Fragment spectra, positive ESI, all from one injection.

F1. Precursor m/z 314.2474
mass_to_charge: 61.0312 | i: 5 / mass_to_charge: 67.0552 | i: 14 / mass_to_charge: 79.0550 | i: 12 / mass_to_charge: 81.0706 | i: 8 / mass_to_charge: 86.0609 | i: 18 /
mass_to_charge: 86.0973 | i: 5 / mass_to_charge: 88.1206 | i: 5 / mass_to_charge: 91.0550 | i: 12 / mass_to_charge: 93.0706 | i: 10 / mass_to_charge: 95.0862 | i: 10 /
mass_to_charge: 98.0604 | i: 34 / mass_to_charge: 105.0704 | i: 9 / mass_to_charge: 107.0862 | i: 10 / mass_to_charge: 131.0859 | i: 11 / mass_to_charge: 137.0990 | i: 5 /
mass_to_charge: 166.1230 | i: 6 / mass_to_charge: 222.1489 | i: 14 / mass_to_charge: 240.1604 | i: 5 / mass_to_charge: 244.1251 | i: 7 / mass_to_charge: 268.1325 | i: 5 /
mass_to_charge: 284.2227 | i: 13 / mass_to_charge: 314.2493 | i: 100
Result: Ion formula probably C21H32NO+. Estimated probability 0.81. RT = 783 s.
Peak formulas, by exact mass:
314.2493 precursor
166.1230 C10H16NO+
131.0859 C10H11+
107.0862 C8H11+
105.0704 C8H9+
98.0604 C5H8NO+
95.0862 C7H11+
93.0706 C7H9+
91.0550 C7H7+
86.0973 C5H12N+
86.0609 C4H8NO+
81.0706 C6H9+
79.0550 C6H7+
67.0552 C5H7+
Candidates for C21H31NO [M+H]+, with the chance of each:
CC12CCC3C(CC=C4CC(O)CCC43C)C1=CCC2C1CN1 (24%)
CC12CCC3C(CCC4CC(O)CCC43C)C1CC(=CC#N)C2 (14%)
[C-]#[N+]C=C1CCC2C3CCC4CC(O)CCC4(C)C3CCC12C (9%)
CC12CCC3C(CCC4CC(=O)CCC43C)C1CCC2CC#N (6%)
not listed (47%)

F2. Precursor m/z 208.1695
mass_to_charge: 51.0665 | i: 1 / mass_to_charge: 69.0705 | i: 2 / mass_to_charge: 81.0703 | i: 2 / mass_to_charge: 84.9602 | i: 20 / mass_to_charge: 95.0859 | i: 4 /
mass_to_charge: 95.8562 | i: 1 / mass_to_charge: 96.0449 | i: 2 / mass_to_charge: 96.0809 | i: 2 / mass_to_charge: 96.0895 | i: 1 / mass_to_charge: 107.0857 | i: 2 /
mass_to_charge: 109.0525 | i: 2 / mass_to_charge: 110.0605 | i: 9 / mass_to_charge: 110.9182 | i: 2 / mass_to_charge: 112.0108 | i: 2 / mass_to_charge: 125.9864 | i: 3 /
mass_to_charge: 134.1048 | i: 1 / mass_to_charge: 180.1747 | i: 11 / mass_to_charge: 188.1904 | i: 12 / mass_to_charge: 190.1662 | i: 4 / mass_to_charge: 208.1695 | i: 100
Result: Ion formula probably C13H22NO+. RT = 802 s

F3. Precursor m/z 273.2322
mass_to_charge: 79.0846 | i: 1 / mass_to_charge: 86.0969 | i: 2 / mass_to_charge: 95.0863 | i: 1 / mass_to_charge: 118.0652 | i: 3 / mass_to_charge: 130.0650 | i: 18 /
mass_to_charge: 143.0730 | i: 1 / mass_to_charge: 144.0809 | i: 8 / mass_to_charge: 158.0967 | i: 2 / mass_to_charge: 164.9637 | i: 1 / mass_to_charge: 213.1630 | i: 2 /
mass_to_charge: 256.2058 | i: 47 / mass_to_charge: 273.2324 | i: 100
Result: Likely 10-(1H-indol-3-yl)decan-1-amine, NCCCCCCCCCCc1c[nH]c2ccccc12 or a close isomer (C18H28N2, [M+H]+). Estimated probability 0.72. RT = 784 s.
Peak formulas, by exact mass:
273.2324 precursor
256.2058 C18H26N+ (NH3 lost)
158.0967 C11H12N+
144.0809 C10H10N+
130.0650 C9H8N+
118.0652 C8H8N+
Candidates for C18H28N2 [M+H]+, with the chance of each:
10-(1H-indol-3-yl)decan-1-amine, NCCCCCCCCCCc1c[nH]c2ccccc12 (72%)
not listed (28%)

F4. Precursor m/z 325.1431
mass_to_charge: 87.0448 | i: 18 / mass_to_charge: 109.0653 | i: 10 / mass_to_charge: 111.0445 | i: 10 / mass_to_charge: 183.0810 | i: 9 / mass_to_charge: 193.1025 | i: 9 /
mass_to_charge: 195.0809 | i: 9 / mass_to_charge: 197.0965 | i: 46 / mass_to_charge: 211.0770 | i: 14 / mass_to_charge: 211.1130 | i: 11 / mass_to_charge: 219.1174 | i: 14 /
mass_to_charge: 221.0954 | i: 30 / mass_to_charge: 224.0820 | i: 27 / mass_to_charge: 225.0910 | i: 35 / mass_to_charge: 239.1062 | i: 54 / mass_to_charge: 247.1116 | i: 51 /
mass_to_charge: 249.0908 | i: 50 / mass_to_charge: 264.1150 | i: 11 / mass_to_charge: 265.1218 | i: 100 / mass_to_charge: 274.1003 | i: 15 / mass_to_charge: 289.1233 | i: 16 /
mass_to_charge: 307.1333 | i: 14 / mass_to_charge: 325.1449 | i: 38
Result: Composition C20H21O4+; not identified further. Estimated probability 1.00. RT = 800 s.
Peak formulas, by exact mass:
325.1449 precursor
307.1333 C20H19O3+ (H2O lost)
289.1233 C20H17O2+ (2 H2O lost)
274.1003 C19H14O2+•
264.1150 C18H16O2+•
249.0908 C17H13O2+ (C3H8O2 lost)
247.1116 C18H15O+ (C2H6O3 lost)
225.0910 C15H13O2+
219.1174 C17H15+
211.1130 C15H15O+
197.0965 C14H13O+
195.0809 C14H11O+
193.1025 C15H13+
183.0810 C13H11O+
111.0445 C6H7O2+
109.0653 C7H9O+
87.0448 C4H7O2+

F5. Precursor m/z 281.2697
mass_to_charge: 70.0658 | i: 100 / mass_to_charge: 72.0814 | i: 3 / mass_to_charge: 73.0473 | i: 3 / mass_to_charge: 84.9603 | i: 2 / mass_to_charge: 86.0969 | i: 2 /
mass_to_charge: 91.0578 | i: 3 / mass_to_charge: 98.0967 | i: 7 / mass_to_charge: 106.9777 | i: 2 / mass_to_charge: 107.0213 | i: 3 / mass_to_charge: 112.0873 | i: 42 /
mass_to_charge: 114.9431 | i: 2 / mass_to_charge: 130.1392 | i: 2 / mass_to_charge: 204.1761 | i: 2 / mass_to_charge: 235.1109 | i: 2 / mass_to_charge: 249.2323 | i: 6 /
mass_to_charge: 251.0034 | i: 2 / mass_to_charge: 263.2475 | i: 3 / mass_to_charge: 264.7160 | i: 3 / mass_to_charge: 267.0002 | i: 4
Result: Ion formula probably C16H33N4+. Estimated probability 0.67. RT = 812 s.
Peak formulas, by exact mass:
112.0873 C5H10N3+
98.0967 C6H12N+
70.0658 C4H8N+
Candidates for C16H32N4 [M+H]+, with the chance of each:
CC1=NCCNC(C)(C)CC(C)=NCCNC(C)(C)C1 (24%)
not listed (76%)

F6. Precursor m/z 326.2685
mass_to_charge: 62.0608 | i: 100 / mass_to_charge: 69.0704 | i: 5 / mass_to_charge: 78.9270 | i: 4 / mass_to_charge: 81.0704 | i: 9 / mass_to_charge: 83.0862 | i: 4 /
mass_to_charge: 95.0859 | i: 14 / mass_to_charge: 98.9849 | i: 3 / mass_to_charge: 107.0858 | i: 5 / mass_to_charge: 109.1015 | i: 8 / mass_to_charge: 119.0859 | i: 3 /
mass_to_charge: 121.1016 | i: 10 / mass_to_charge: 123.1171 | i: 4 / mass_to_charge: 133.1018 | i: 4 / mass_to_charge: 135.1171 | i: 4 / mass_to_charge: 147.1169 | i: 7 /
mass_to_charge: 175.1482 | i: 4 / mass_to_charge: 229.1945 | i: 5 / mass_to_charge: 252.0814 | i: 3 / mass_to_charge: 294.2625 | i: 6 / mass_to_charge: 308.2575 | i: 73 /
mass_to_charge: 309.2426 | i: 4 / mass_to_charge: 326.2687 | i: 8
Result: A weak lead: NAE 17:2;O, C19H35NO3, [M+H]+. Estimated probability 0.52. RT = 805 s.
Peak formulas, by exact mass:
326.2687 precursor
309.2426 C19H33O3+ (NH3 lost)
147.1169 C11H15+
135.1171 C10H15+
133.1018 C10H13+
123.1171 C9H15+
121.1016 C9H13+
109.1015 C8H13+
107.0858 C8H11+
95.0859 C7H11+
81.0704 C6H9+
69.0704 C5H9+
62.0608 C2H8NO+

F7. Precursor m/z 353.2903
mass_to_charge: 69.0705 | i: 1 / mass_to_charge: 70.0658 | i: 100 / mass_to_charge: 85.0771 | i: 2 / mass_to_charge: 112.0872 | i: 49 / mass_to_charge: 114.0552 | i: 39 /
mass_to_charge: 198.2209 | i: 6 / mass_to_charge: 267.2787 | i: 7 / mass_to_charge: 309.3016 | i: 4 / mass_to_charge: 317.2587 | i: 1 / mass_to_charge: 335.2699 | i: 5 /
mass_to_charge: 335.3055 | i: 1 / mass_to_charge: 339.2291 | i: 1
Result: Fragments with one fitting formula: 114.0552 C5H8NO2+, 112.0872 C5H10N3+, 70.0658 C4H8N+. Possible markers: 70.0658 (proline immonium). Candidate ion formulas, none certain: C19H37N4O2+ 0.45. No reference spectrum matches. RT = 825 s

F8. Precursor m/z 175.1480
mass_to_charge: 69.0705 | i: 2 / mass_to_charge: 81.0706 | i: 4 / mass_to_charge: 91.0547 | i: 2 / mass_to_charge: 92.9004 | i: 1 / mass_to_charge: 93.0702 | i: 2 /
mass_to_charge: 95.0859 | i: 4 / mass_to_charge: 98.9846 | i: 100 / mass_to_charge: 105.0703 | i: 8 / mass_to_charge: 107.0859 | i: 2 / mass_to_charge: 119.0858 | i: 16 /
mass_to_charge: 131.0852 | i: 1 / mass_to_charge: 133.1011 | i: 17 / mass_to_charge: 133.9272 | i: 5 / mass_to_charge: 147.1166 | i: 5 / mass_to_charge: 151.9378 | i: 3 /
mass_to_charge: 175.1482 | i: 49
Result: Composition C13H19+; not identified further. Much of the strong signal is not assigned to this ion. RT = 782 s

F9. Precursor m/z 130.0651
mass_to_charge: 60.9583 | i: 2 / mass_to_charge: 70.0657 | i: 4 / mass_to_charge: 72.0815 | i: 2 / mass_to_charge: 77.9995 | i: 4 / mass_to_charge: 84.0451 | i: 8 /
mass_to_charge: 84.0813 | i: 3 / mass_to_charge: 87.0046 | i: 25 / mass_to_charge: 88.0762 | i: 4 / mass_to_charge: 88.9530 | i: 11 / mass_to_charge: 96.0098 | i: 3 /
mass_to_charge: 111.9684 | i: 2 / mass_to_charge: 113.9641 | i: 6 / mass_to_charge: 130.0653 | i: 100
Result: Ion formula probably C9H8N+. This spectrum alone may not be enough to confirm it. RT = 812 s

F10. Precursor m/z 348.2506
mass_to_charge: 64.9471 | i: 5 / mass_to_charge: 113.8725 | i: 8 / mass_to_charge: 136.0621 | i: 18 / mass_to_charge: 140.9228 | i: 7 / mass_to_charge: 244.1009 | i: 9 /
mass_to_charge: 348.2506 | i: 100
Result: Composition C19H35NNaO3+; not identified further. This ion alone may not settle the call. RT = 806 s

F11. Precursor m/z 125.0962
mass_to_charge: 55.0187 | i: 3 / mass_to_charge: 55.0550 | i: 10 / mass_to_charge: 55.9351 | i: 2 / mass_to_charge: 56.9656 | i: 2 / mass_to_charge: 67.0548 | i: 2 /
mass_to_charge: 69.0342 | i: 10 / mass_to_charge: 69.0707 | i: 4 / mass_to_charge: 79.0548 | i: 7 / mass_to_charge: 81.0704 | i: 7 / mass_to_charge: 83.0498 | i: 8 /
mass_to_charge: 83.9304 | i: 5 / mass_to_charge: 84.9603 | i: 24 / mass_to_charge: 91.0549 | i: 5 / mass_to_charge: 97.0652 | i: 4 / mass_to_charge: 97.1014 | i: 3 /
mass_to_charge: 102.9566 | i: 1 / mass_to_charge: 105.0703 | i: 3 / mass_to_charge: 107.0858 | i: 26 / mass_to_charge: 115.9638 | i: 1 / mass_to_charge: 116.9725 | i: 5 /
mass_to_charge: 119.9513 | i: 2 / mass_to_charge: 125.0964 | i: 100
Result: Ion C8H13O+, likely [M+H]+ of C8H12O; structure open. Estimated probability 0.75. RT = 813 s.
Peak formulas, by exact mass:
125.0964 precursor
107.0858 C8H11+ (H2O lost)
97.1014 C7H13+ (CO lost)
97.0652 C6H9O+ (C2H4 lost)
91.0549 C7H7+ (CH6O lost)
83.0498 C5H7O+ (C3H6 lost)
81.0704 C6H9+ (C2H4O lost)
79.0548 C6H7+ (C2H6O lost)
69.0707 C5H9+ (C3H4O lost)
69.0342 C4H5O+ (C4H8 lost)
67.0548 C5H7+ (C3H6O lost)
55.0550 C4H7+ (C4H6O lost)
55.0187 C3H3O+ (C5H10 lost)
Candidates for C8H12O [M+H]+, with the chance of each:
3,6-dimethylcyclohex-3-en-1-one, CC1=CCC(C)C(=O)C1 (5%)
4,5-dimethylcyclohex-3-en-1-one, CC1=CCC(=O)CC1C (4%)
3,5-Dimethyl-2-cyclohexen-1-one, CC1=CC(=O)CC(C)C1 (3%)
not listed (88%)

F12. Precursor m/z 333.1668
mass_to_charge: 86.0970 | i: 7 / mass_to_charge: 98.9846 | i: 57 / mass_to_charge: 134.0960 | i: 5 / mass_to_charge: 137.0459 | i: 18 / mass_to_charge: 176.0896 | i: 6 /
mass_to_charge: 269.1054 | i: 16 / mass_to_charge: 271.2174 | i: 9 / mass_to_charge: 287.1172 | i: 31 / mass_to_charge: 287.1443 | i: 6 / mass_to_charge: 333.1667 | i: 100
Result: Fragments with one fitting formula: 137.0459 C5H5N4O+, 86.0970 C5H12N+. No formula scored well. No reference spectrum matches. RT = 783 s

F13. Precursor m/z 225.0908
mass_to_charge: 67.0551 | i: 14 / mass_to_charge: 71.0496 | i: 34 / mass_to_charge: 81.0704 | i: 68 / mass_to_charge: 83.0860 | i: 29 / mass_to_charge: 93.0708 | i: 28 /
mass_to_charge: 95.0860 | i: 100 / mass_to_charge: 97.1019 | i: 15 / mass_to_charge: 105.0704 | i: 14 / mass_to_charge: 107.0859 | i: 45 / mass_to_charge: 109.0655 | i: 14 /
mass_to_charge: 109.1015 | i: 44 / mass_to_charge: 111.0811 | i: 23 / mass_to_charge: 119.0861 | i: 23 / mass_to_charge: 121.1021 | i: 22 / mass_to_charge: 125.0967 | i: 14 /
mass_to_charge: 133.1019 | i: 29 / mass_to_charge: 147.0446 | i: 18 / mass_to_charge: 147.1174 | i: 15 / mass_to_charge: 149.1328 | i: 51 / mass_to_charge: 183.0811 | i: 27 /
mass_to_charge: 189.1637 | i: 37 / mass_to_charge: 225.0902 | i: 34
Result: Ion C15H13O2+, likely [M+H]+ of C15H12O2; structure open. RT = 802 s

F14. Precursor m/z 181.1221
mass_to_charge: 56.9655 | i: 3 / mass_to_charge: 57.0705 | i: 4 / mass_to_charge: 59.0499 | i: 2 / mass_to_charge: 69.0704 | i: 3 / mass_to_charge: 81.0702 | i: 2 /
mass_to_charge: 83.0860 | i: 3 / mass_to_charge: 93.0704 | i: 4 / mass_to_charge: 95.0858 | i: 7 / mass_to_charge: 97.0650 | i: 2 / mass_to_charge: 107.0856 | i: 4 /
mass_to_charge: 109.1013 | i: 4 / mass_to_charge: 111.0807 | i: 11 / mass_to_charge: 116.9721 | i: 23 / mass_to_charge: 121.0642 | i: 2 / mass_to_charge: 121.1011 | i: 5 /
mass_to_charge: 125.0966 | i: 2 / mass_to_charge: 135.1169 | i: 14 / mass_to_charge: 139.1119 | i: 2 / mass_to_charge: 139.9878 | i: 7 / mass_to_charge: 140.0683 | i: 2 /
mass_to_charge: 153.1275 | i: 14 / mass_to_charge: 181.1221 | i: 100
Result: Composition C11H17O2+; not identified further. Estimated probability 0.97. RT = 794 s.
Peak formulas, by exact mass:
181.1221 precursor
153.1275 C10H17O+ (CO lost)
139.1119 C9H15O+ (C2H2O lost)
135.1169 C10H15+ (CH2O2 lost)
125.0966 C8H13O+ (C3H4O lost)
121.1011 C9H13+ (C2H4O2 lost)
121.0642 C8H9O+ (C3H8O lost)
111.0807 C7H11O+ (C4H6O lost)
109.1013 C8H13+ (C3H4O2 lost)
107.0856 C8H11+ (C3H6O2 lost)
97.0650 C6H9O+ (C5H8O lost)
95.0858 C7H11+ (C4H6O2 lost)
93.0704 C7H9+ (C4H8O2 lost)
83.0860 C6H11+ (C5H6O2 lost)
81.0702 C6H9+
69.0704 C5H9+
59.0499 C3H7O+
57.0705 C4H9+

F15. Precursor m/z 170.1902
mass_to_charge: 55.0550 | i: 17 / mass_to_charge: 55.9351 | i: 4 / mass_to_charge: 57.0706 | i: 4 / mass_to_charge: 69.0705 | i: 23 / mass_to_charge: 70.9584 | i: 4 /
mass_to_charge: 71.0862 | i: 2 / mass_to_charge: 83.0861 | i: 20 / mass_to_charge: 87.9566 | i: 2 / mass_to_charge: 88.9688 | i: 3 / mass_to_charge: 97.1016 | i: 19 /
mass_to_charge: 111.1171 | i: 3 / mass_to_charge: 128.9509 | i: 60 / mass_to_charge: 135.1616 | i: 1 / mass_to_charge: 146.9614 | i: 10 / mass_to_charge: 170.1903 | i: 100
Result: Composition C11H24N+; not identified further. Estimated probability 0.99. RT = 802 s.
Peak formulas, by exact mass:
170.1903 precursor
111.1171 C8H15+ (C3H9N lost)
97.1016 C7H13+ (C4H11N lost)
83.0861 C6H11+ (C5H13N lost)
69.0705 C5H9+
57.0706 C4H9+
55.0550 C4H7+

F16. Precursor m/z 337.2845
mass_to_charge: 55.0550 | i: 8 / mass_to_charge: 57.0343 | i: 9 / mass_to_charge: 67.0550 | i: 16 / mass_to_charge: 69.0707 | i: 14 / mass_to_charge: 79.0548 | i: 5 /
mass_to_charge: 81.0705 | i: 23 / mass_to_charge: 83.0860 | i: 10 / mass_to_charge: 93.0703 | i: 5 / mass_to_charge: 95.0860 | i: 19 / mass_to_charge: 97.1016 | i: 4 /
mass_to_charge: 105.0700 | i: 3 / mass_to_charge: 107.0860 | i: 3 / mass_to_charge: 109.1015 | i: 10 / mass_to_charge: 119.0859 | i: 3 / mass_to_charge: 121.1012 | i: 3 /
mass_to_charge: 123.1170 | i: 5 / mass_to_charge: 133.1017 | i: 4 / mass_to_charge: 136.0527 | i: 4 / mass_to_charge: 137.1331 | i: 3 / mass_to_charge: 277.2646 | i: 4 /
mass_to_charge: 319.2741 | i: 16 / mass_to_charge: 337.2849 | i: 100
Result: Ion formula probably C20H37N2O2+. Estimated probability 0.52. RT = 803 s.
Peak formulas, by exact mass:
337.2849 precursor
277.2646 C18H33N2+ (C2H4O2 lost)
137.1331 C10H17+
136.0527 C8H8O2+•
133.1017 C10H13+
123.1170 C9H15+
121.1012 C9H13+
119.0859 C9H11+
109.1015 C8H13+
107.0860 C8H11+
105.0700 C8H9+
97.1016 C7H13+
95.0860 C7H11+
93.0703 C7H9+
83.0860 C6H11+
81.0705 C6H9+
79.0548 C6H7+
69.0707 C5H9+
67.0550 C5H7+
57.0343 C3H5O+
55.0550 C4H7+

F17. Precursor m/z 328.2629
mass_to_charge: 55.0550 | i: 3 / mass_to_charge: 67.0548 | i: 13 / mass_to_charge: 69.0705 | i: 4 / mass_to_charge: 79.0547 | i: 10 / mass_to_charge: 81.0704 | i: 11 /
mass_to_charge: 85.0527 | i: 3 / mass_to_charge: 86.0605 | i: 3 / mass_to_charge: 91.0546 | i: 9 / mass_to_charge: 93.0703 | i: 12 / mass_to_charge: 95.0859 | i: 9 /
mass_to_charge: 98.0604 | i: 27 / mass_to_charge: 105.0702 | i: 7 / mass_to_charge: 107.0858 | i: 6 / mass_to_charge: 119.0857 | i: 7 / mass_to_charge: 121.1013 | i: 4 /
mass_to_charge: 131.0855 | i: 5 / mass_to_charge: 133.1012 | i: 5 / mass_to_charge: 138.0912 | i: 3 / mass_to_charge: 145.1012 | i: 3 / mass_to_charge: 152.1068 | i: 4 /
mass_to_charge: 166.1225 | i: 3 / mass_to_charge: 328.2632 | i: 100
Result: Ion C22H34NO+, likely [M+H]+ of C22H33NO; structure open. Estimated probability 0.78. RT = 823 s.
Peak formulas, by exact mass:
328.2632 precursor
166.1225 C10H16NO+
152.1068 C9H14NO+
145.1012 C11H13+
138.0912 C8H12NO+
133.1012 C10H13+
131.0855 C10H11+
121.1013 C9H13+
119.0857 C9H11+
107.0858 C8H11+
105.0702 C8H9+
98.0604 C5H8NO+
95.0859 C7H11+
93.0703 C7H9+
91.0546 C7H7+
86.0605 C4H8NO+
81.0704 C6H9+
79.0547 C6H7+
69.0705 C5H9+
67.0548 C5H7+
55.0550 C4H7+
Candidates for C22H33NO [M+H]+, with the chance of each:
CCC=CCC=CCC=CCC=CCC=CCCCC1=NCCO1 (in silico) (14%)
not listed (86%)

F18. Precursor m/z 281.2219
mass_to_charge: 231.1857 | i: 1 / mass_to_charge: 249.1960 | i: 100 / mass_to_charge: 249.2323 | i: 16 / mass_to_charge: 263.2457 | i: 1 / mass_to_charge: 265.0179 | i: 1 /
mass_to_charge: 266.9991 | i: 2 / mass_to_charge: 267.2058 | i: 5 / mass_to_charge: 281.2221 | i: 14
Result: Ion C16H29N2O2+, likely [M+H]+ of C16H28N2O2; structure open. Estimated probability 0.86. RT = 791 s.
Peak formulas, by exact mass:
281.2221 precursor
249.1960 C15H25N2O+ (CH4O lost)

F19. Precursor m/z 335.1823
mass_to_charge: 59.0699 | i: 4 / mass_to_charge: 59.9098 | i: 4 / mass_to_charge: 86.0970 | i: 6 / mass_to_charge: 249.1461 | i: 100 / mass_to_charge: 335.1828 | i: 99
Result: Ion formula probably C17H28NaO5+. Estimated probability 0.54. RT = 794 s.
Peak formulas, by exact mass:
335.1828 precursor
249.1461 C13H22NaO3+ (C4H6O2 lost)
Candidates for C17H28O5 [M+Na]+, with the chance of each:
Arteether, CCOC1OC2OC3(C)CCC4C(C)CCC(C1C)C24OO3 (48%)
not listed (52%)

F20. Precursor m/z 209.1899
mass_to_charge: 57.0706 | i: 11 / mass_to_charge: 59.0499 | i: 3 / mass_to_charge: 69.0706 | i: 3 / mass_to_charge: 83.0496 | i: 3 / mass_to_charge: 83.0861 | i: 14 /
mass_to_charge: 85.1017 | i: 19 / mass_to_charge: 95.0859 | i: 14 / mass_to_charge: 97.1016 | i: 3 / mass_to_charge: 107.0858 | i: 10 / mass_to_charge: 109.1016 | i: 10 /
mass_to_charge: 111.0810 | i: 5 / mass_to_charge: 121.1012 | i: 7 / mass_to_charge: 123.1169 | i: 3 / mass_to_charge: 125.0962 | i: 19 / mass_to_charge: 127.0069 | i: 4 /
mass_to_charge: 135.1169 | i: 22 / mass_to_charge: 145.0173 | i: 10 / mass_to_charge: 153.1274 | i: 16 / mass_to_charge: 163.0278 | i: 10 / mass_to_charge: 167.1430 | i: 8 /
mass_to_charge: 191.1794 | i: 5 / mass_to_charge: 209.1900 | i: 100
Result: Composition C14H25O+; not identified further. Estimated probability 1.00. RT = 804 s.
Peak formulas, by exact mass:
209.1900 precursor
191.1794 C14H23+ (H2O lost)
167.1430 C11H19O+ (C3H6 lost)
153.1274 C10H17O+ (C4H8 lost)
135.1169 C10H15+ (C4H10O lost)
125.0962 C8H13O+ (C6H12 lost)
123.1169 C9H15+ (C5H10O lost)
121.1012 C9H13+ (C5H12O lost)
111.0810 C7H11O+ (C7H14 lost)
109.1016 C8H13+
107.0858 C8H11+
97.1016 C7H13+
95.0859 C7H11+
85.1017 C6H13+
83.0861 C6H11+
83.0496 C5H7O+
69.0706 C5H9+
59.0499 C3H7O+
57.0706 C4H9+
Candidates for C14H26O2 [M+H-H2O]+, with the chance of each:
2,4,7,9-Tetramethyl-5-decyne-4,7-diol, CC(C)CC(C)(O)C#CC(C)(O)CC(C)C (30%)
not listed (70%)

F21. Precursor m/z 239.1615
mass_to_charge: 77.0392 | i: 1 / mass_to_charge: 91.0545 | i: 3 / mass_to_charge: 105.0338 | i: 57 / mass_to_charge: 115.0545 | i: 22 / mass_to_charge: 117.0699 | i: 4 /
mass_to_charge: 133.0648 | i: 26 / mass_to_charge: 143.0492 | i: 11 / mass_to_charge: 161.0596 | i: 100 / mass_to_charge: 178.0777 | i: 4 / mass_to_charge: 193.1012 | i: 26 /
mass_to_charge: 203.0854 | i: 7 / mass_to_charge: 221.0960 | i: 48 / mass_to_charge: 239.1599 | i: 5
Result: No formula scored well. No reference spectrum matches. RT = 805 s

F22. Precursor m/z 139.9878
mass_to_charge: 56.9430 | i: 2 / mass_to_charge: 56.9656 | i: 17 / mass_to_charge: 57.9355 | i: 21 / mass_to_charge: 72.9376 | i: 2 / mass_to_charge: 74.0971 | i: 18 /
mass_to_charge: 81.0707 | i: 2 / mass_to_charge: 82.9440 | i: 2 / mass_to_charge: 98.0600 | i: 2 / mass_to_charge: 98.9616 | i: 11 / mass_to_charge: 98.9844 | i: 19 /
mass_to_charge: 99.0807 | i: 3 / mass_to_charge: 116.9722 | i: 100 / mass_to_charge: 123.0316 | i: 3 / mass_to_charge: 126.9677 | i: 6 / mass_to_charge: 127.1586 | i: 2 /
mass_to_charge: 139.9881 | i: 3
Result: Likely inorganic or metal-containing ion. Estimated probability 0.80. RT = 796 s

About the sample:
Source: Caenorhabditis elegans
MS platform: Q Exactive HF
Preparation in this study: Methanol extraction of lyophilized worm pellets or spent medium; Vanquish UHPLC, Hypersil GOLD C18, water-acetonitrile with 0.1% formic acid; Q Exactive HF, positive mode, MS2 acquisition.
Sample metadata: method: MS2 acquisition: top5; genotype: wild type (N2); material: spent medium (exo-metabolome)
Title: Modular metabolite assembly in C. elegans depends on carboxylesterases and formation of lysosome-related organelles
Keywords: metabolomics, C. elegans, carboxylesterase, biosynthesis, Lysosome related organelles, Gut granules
